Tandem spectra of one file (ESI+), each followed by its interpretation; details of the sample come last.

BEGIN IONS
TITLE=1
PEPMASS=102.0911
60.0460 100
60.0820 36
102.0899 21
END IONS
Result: Tentative composition C5H12NO+. Much of the strong signal is not assigned to this ion. Eluted at 0.1 min.

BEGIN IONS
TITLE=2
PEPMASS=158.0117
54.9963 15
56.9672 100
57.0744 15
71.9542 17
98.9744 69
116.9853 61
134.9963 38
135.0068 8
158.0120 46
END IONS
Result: Reads as inorganic or metal-containing ion. (p = 0.80). Eluted at 0.2 min.

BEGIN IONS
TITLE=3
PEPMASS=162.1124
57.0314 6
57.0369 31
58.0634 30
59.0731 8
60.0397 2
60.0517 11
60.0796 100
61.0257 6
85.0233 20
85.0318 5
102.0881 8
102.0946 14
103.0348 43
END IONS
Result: The ion is C7H16NO3+. Eluted at 0.3 min.

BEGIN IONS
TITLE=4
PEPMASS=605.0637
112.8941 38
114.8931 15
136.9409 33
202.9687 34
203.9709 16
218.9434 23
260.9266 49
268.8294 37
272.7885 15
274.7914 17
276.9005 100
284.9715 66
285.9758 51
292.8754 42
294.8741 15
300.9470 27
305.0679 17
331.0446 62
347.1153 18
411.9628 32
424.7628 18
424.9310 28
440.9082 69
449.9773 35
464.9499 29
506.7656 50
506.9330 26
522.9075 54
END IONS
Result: Reads as inorganic or metal-containing ion. (p = 0.80). Eluted at 0.4 min.

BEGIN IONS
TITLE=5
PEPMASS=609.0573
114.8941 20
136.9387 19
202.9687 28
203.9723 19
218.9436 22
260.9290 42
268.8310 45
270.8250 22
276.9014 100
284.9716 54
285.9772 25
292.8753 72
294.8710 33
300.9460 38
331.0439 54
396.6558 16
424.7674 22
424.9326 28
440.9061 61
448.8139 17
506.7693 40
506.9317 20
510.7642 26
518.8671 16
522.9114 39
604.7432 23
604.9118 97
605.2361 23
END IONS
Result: Reads as inorganic or metal-containing ion. (p = 0.80). Eluted at 0.4 min.

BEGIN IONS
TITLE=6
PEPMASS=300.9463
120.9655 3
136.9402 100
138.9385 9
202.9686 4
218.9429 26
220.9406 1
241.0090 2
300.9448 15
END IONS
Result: Reads as inorganic or metal-containing ion. (p = 0.80). Eluted at 0.4 min.

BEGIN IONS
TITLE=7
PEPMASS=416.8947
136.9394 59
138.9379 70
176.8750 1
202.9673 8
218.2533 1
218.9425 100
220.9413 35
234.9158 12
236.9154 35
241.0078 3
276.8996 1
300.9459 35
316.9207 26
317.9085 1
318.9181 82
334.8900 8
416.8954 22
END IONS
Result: Reads as inorganic or metal-containing ion. (p = 0.80). Eluted at 0.4 min.

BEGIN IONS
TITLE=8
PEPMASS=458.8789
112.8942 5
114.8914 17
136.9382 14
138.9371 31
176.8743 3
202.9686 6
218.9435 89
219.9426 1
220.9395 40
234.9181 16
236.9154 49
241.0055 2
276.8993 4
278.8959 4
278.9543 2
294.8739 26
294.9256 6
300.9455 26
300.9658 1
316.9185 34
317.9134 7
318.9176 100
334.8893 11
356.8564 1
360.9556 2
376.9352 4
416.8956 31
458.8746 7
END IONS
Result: Reads as inorganic or metal-containing ion. (p = 0.65). Eluted at 0.4 min.

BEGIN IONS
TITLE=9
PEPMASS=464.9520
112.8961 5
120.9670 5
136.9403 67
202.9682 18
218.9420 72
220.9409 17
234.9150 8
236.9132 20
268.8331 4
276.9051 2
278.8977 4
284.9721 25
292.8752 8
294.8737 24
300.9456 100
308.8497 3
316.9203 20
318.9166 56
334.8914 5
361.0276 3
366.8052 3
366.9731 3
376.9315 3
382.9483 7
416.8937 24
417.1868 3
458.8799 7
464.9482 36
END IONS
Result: Reads as inorganic or metal-containing ion. (p = 0.80). Eluted at 0.4 min.

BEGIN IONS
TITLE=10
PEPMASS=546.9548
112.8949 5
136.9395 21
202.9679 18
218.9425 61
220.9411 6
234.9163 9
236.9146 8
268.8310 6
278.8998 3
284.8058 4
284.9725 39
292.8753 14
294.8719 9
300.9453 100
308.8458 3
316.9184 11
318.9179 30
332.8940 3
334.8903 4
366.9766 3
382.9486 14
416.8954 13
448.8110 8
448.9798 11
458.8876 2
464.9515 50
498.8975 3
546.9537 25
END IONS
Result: Reads as inorganic or metal-containing ion. (p = 0.80). Eluted at 0.4 min.

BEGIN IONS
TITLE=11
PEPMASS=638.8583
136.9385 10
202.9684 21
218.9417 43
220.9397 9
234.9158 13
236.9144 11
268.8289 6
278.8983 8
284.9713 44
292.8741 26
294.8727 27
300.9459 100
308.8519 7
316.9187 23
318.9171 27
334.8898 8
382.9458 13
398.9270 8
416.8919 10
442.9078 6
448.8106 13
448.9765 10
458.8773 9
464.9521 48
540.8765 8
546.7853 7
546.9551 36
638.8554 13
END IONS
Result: Reads as inorganic or metal-containing ion. (p = 0.80). Eluted at 0.4 min.

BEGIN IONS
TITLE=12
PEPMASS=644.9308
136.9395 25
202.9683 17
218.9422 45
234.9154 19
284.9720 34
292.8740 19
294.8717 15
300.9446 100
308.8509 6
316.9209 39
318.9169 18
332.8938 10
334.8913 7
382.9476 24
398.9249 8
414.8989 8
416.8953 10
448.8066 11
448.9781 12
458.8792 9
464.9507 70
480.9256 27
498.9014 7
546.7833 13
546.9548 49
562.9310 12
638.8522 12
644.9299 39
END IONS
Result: Reads as inorganic or metal-containing ion. (p = 0.80). Eluted at 0.4 min.

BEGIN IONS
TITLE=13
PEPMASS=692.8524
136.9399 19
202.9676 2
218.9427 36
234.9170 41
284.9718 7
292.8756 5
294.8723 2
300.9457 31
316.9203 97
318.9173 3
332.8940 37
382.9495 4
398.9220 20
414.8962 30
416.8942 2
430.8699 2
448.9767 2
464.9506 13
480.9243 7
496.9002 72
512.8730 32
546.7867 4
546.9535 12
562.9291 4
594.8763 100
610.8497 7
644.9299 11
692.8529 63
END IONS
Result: Reads as inorganic or metal-containing ion. (p = 0.80). Eluted at 0.4 min.

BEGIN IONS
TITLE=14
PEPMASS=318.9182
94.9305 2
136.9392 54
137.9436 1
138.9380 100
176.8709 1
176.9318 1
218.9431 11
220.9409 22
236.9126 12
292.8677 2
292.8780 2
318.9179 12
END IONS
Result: Reads as inorganic or metal-containing ion. (p = 0.80). Eluted at 0.4 min.

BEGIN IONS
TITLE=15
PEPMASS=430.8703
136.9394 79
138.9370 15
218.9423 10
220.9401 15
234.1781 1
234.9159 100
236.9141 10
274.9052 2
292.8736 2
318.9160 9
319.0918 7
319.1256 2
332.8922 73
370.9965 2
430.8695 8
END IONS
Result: Reads as inorganic or metal-containing ion. A better scan would help confirm this. (p = 0.78). Eluted at 0.4 min.

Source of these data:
Sample origin: Homo sapiens
Sample metadata: material: plasma
Title: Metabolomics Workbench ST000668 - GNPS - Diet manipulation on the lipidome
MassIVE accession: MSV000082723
